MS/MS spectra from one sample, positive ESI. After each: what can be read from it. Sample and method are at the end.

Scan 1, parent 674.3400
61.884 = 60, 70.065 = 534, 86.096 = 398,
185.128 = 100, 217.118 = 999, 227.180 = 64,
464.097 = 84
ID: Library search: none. No formula scored well. Fragments with one fitting formula: 86.096 C5H12N+, 70.065 C4H8N+. It comes off at 1.2 min.

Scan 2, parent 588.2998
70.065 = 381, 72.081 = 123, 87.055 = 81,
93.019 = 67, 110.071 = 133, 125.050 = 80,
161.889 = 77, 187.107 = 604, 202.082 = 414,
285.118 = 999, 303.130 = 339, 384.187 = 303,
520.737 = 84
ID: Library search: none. No formula scored well. Fragments with one fitting formula: 110.071 C5H8N3+, 87.055 C3H7N2O+, 72.081 C4H10N+, 70.065 C4H8N+. It comes off at 1.3 min.

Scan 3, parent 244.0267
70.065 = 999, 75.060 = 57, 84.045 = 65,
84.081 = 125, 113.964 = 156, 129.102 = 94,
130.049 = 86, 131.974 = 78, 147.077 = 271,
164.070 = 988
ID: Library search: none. Formula candidates: C9H10NO5S+ (score 0.80, explains 62%). The first would be C9H9NO5S as [M+H]+. Assuming C9H10NO5S+: main product ions: 164.070 C9H10NO2+, 130.049 C5H8NO3+, 113.964 C3NO2S+, 84.045 C4H6NO+. Precursor loses SO3 to 164.070. It comes off at 1.4 min.

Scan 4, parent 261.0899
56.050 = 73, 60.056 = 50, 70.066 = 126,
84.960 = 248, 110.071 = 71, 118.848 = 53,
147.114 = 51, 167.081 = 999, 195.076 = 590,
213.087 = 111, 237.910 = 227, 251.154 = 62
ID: Ion formula probably C10H17N2O4S+. This spectrum alone may not be enough to confirm it. Confidence 0.80. It comes off at 1.4 min.
Annotated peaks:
  213.087 = C9H13N2O4+
  195.076 = C9H11N2O3+
  167.081 = C8H11N2O2+
  70.066 = C4H8N+
  56.050 = C3H6N+

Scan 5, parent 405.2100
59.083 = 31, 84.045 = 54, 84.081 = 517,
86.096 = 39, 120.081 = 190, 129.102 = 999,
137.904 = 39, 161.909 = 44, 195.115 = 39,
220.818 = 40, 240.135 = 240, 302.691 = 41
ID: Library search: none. No formula scored well. Fragments with one fitting formula: 129.102 C6H13N2O+, 120.081 C8H10N+, 84.081 C5H10N+, 84.045 C4H6NO+. It comes off at 1.6 min.

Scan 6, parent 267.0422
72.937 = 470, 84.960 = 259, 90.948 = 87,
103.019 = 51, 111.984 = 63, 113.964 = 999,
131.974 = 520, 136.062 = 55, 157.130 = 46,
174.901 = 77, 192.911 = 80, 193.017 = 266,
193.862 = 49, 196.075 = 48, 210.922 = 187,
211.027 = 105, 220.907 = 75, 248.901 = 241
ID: Reads as inorganic or metal-containing ion. Confidence 0.80. It comes off at 1.7 min.

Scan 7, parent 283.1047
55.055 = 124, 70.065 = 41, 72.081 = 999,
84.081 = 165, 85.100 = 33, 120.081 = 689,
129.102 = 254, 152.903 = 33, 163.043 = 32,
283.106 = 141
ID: Likely cyclo(tyrosyl-prolyl), O=C1NC(Cc2ccc(O)cc2)C(=O)N2CCCC12 or a close isomer (C14H16N2O3, [M+Na]+). Likely class: Carboxylic acids and derivatives. This ion alone may not settle the call. Confidence 0.75. It comes off at 2.7 min.
Annotated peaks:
  283.106 = C14H16N2NaO3+ (precursor)
  129.102 = C6H13N2O+
  120.081 = C8H10N+
  84.081 = C5H10N+
  72.081 = C4H10N+
  70.065 = C4H8N+
  55.055 = C4H7+

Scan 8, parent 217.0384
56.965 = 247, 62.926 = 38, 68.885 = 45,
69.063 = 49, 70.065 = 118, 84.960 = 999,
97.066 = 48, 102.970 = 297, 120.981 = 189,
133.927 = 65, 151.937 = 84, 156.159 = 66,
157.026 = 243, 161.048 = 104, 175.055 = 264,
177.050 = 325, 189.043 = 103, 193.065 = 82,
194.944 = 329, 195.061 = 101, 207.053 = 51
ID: Reads as calcium adduct ion (CaC7H13O5+). Confidence 0.56. It comes off at 3.0 min.

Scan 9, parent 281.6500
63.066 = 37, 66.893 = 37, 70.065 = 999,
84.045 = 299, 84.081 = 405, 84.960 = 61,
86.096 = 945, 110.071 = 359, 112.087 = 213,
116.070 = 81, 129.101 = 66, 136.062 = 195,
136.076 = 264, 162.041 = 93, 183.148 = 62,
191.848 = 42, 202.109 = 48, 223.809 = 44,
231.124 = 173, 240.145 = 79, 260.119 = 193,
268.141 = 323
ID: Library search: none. No formula scored well. Fragments with one fitting formula: 70.065 C4H8N+. It comes off at 3.3 min.

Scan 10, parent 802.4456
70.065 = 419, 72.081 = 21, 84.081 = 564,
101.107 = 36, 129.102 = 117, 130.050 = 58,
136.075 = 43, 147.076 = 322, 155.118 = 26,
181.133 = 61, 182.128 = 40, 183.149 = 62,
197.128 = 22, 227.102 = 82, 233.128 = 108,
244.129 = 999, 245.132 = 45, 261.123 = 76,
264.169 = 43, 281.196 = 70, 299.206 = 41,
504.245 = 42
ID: Likely CC(NC(=O)C(N)CCCCN)C(=O)NC(C(=O)N1CCCC1C(=O)NC(Cc1ccc(O)cc1)C(=O)N1CCCC1C(=O)NC(CCC(N)=O)C(=O)O)C(C)C or a close isomer (C38H59N9O10, [M+H]+). Likely class: Carboxylic acids and derivatives. Confidence 0.71. It comes off at 3.3 min.
Annotated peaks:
  504.245 = C24H34N5O7+
  261.123 = C14H17N2O3+
  244.129 = C10H18N3O4+
  233.128 = C13H17N2O2+
  227.102 = C10H15N2O4+
  183.149 = C10H19N2O+
  181.133 = C10H17N2O+
  147.076 = C5H11N2O3+
  136.075 = C8H10NO+
  130.050 = C5H8NO3+
  129.102 = C6H13N2O+
  84.081 = C5H10N+
  70.065 = C4H8N+
Ranked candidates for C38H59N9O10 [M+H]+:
  CC(NC(=O)C(N)CCCCN)C(=O)NC(C(=O)N1CCCC1C(=O)NC(Cc1ccc(O)cc1)C(=O)N1CCCC1C(=O)NC(CCC(N)=O)C(=O)O)C(C)C: 71%
  other: 29%

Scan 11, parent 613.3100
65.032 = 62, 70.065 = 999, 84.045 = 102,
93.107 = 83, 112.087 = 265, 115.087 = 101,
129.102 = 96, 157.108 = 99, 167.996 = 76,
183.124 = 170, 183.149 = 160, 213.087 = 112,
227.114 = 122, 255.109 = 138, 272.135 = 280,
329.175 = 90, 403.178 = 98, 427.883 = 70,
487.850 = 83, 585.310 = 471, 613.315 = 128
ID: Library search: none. No formula scored well. Fragments with one fitting formula: 157.108 C6H13N4O+, 115.087 C5H11N2O+, 112.087 C5H10N3+, 84.045 C4H6NO+, 70.065 C4H8N+. It comes off at 3.3 min.

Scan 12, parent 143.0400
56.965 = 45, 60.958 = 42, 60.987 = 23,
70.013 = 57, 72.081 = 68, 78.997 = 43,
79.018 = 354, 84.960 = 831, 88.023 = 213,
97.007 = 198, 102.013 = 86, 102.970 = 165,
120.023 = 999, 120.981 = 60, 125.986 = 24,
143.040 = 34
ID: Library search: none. No formula scored well. It comes off at 3.6 min.

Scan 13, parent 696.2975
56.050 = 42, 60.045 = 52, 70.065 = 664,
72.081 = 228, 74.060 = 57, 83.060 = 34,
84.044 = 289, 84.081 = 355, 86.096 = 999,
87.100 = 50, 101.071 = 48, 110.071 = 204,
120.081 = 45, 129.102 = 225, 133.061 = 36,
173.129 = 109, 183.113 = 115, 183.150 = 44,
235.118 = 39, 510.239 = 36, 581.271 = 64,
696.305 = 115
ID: Ion C28H47N7NaO10S+, likely [M+Na]+ of C28H47N7O10S; structure open. Likely class: Polypeptides. This ion alone may not settle the call. Confidence 0.90. It comes off at 3.9 min.
Annotated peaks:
  696.305 = C28H47N7NaO10S+ (precursor)
  183.150 = C10H19N2O+
  183.113 = C9H15N2O2+
  129.102 = C6H13N2O+
  120.081 = C8H10N+
  110.071 = C5H8N3+
  101.071 = C4H9N2O+
  86.096 = C5H12N+
  84.081 = C5H10N+
  84.044 = C4H6NO+
  74.060 = C3H8NO+
  72.081 = C4H10N+
  70.065 = C4H8N+
  60.045 = C2H6NO+
  56.050 = C3H6N+

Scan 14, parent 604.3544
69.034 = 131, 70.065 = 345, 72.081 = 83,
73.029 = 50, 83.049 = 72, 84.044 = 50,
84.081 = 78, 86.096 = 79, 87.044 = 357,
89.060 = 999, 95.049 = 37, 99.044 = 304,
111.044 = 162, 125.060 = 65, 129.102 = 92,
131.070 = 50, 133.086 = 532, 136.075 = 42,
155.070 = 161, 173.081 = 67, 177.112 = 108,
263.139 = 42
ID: Ion formula probably C26H54NO14+. Confidence 0.81. It comes off at 4.1 min.
Annotated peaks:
  177.112 = C8H17O4+
  173.081 = C8H13O4+
  155.070 = C8H11O3+
  133.086 = C6H13O3+
  131.070 = C6H11O3+
  125.060 = C7H9O2+
  111.044 = C6H7O2+
  99.044 = C5H7O2+
  89.060 = C4H9O2+
  87.044 = C4H7O2+
  83.049 = C5H7O+
  73.029 = C3H5O2+
  69.034 = C4H5O+

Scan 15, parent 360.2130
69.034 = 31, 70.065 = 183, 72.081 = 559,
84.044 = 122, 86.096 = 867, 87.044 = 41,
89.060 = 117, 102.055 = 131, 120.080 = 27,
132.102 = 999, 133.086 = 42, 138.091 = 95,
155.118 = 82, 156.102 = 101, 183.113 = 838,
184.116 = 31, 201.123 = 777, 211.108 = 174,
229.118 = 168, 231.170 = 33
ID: [M+H]+ of C16H29N3O6; a weak lead is Glu-Val-Leu, CC(C)CC(NC(=O)C(NC(=O)C(N)CCC(=O)O)C(C)C)C(=O)O or something close to it. Likely class: Carboxylic acids and derivatives. Confidence 0.52. It comes off at 4.3 min.
Annotated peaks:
  229.118 = C10H17N2O4+
  211.108 = C10H15N2O3+
  201.123 = C9H17N2O3+
  183.113 = C9H15N2O2+
  156.102 = C8H14NO2+
  155.118 = C8H15N2O+
  138.091 = C8H12NO+
  133.086 = C6H13O3+
  132.102 = C6H14NO2+
  102.055 = C4H8NO2+
  89.060 = C4H9O2+
  87.044 = C4H7O2+
  86.096 = C5H12N+
  84.044 = C4H6NO+
  72.081 = C4H10N+
  70.065 = C4H8N+
Ranked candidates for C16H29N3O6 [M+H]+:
  Glu-Val-Leu, CC(C)CC(NC(=O)C(NC(=O)C(N)CCC(=O)O)C(C)C)C(=O)O: 19%
  Glu-Val-Ile, CCC(C)C(NC(=O)C(NC(=O)C(N)CCC(=O)O)C(C)C)C(=O)O: 5%
  other: 76%

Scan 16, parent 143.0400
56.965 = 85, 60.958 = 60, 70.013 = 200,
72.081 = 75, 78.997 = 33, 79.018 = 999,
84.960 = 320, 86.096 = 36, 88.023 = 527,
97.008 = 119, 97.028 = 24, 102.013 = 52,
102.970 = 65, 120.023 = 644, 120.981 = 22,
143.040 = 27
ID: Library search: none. No formula scored well. It comes off at 4.3 min.

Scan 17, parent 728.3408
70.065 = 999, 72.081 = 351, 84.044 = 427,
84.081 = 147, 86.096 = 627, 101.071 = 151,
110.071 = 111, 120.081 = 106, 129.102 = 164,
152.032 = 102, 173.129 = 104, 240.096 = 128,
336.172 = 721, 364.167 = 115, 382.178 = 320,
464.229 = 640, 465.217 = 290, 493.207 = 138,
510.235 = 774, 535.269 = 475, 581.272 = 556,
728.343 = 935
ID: [M+Na]+ of C33H51N7O8S; a weak lead is CCC(C)C(NC(=O)C1CCCN1C(=O)C(N)CCSC)C(=O)NC(CCC(N)=O)C(=O)NC(C)C(=O)NC(Cc1ccccc1)C(=O)O or something close to it. Likely class: Polypeptides. This ion alone may not settle the call. Confidence 0.68. It comes off at 4.4 min.
Annotated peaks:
  728.343 = C33H51N7NaO8S+ (precursor)
  173.129 = C8H17N2O2+
  129.102 = C6H13N2O+
  120.081 = C8H10N+
  110.071 = C5H8N3+
  101.071 = C4H9N2O+
  86.096 = C5H12N+
  84.081 = C5H10N+
  84.044 = C4H6NO+
  72.081 = C4H10N+
  70.065 = C4H8N+

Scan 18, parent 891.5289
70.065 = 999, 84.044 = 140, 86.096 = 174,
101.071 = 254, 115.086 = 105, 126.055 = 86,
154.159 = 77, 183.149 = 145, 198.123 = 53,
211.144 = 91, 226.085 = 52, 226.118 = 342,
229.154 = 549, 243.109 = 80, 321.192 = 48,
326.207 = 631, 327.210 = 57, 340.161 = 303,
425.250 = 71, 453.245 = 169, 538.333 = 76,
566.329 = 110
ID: [M+H]+ of C42H70N10O11; a weak lead is CCC(C)C(NC(=O)C(CC(N)=O)NC(=O)C(CCC(N)=O)NC(=O)C1CCCN1C(=O)C(N)CC(C)C)C(=O)N1CCCC1C(=O)N1CCCC1C(=O)NC(CC(C)C)C(=O)O or something close to it. Confidence 0.52. It comes off at 4.4 min.
Annotated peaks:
  326.207 = C16H28N3O4+
  243.109 = C9H15N4O4+
  229.154 = C11H21N2O3+
  226.118 = C10H16N3O3+
  211.144 = C11H19N2O2+
  198.123 = C9H16N3O2+
  183.149 = C10H19N2O+
  154.159 = C10H20N+
  126.055 = C6H8NO2+
  115.086 = C5H11N2O+
  101.071 = C4H9N2O+
  86.096 = C5H12N+
  84.044 = C4H6NO+
  70.065 = C4H8N+
Ranked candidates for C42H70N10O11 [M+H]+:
  CCC(C)C(NC(=O)C(CC(N)=O)NC(=O)C(CCC(N)=O)NC(=O)C1CCCN1C(=O)C(N)CC(C)C)C(=O)N1CCCC1C(=O)N1CCCC1C(=O)NC(CC(C)C)C(=O)O: 35%
  other: 65%

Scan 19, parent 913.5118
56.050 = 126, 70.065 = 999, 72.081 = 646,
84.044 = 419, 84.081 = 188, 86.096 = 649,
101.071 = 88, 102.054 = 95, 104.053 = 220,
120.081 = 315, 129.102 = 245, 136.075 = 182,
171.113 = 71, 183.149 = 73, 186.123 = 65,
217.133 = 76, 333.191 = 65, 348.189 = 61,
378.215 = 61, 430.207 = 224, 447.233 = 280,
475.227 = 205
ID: [M+Na]+ of C42H70N10O11; a weak lead is CCC(C)C(NC(=O)C(CC(N)=O)NC(=O)C(CCC(N)=O)NC(=O)C1CCCN1C(=O)C(N)CC(C)C)C(=O)N1CCCC1C(=O)N1CCCC1C(=O)NC(CC(C)C)C(=O)O or something close to it. This ion alone may not settle the call. Confidence 0.51. It comes off at 4.4 min.
Annotated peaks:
  217.133 = C13H17N2O+
  186.123 = C8H16N3O2+
  183.149 = C10H19N2O+
  171.113 = C8H15N2O2+
  136.075 = C8H10NO+
  129.102 = C6H13N2O+
  120.081 = C8H10N+
  102.054 = C4H8NO2+
  101.071 = C4H9N2O+
  86.096 = C5H12N+
  84.081 = C5H10N+
  84.044 = C4H6NO+
  72.081 = C4H10N+
  70.065 = C4H8N+
  56.050 = C3H6N+

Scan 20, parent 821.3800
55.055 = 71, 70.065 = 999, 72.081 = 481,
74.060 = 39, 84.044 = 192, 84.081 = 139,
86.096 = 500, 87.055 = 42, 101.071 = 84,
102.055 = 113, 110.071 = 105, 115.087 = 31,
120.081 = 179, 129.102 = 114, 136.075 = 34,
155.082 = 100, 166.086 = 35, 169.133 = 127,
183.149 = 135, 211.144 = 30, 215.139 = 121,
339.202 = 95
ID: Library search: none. No formula scored well. Fragments with one fitting formula: 155.082 C7H11N2O2+, 129.102 C6H13N2O+, 120.081 C8H10N+, 110.071 C5H8N3+, 102.055 C4H8NO2+, 101.071 C4H9N2O+, 86.096 C5H12N+, 84.081 C5H10N+, 84.044 C4H6NO+, 72.081 C4H10N+, 70.065 C4H8N+, 55.055 C4H7+. It comes off at 4.5 min.

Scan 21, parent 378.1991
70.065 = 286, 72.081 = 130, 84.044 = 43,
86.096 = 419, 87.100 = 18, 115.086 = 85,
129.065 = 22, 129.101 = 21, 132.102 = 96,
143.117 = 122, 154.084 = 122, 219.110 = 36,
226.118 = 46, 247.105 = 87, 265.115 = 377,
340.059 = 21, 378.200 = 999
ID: Ion formula probably C17H29N3NaO5+. Confidence 0.77. It comes off at 4.6 min.
Annotated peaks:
  378.200 = C17H29N3NaO5+ (precursor)
  265.115 = C11H18N2NaO4+
  247.105 = C11H16N2NaO3+
  226.118 = C10H16N3O3+
  219.110 = C10H16N2NaO2+
  154.084 = C6H13NNaO2+
  143.117 = C7H15N2O+
  132.102 = C6H14NO2+
  129.065 = C5H9N2O2+
  115.086 = C5H11N2O+
  86.096 = C5H12N+
  84.044 = C4H6NO+
  72.081 = C4H10N+
  70.065 = C4H8N+

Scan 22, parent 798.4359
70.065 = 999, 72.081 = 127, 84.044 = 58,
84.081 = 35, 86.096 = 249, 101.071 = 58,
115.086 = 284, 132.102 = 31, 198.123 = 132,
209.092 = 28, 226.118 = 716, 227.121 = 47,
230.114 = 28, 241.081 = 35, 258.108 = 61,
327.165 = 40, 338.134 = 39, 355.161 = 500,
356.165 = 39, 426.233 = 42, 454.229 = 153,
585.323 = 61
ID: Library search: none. No formula scored well. Fragments with one fitting formula: 115.086 C5H11N2O+, 101.071 C4H9N2O+, 86.096 C5H12N+, 84.044 C4H6NO+, 72.081 C4H10N+, 70.065 C4H8N+. It comes off at 4.6 min.

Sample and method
Source: Escherichia coli
Instrument: Q Exactive
Preparation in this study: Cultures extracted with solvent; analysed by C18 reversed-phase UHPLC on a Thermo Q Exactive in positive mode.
Method: C18 RP-UHPLC positive, Q Exactive
Data set: cheese cultures - Jan 2018
Accession: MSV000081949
